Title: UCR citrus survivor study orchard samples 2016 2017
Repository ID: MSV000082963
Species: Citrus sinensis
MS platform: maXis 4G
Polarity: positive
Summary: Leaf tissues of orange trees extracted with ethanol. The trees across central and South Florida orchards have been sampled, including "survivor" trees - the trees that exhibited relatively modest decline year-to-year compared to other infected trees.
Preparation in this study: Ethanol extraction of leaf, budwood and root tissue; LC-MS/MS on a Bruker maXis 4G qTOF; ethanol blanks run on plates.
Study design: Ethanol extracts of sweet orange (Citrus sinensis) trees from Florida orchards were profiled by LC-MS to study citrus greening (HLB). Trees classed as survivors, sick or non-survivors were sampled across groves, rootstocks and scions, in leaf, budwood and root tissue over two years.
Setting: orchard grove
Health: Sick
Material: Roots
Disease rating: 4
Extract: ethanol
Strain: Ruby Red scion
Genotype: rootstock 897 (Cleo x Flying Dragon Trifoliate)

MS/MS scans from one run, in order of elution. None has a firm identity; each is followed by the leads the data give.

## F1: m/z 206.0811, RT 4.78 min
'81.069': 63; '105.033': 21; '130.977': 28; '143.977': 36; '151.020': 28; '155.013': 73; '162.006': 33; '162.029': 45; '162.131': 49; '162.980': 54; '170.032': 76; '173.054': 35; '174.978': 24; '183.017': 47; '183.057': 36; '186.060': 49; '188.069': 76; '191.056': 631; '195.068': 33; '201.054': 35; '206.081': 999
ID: Fragment formulas: 188.069 C11H10NO2+, 81.069 C6H9+. Best ion formula, uncertain: C11H12NO3+.

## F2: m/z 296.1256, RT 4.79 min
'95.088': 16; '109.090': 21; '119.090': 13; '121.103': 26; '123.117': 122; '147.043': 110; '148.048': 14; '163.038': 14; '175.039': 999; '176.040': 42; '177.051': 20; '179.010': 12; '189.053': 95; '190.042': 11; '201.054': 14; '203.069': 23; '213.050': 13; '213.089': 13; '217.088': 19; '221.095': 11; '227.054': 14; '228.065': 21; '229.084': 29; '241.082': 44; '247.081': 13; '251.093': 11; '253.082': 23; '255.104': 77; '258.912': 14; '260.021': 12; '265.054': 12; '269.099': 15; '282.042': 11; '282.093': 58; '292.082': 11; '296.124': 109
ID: Fragments: 175.039 C10H7O3+, 147.043 C9H7O2+, 123.117 C9H15+. C16H19NNaO3+; most likely C16H19NO3 as [M+Na]+. No structure assigned.

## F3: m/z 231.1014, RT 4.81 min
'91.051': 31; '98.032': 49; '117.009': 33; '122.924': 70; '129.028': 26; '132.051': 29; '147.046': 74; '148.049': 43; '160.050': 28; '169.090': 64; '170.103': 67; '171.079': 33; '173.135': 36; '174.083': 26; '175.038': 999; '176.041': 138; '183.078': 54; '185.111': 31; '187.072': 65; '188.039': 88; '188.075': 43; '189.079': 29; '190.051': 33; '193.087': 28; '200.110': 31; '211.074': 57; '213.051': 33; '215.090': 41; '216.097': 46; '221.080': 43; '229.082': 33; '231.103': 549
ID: C14H15O3+; most likely C14H14O3 as [M+H]+. No structure assigned.
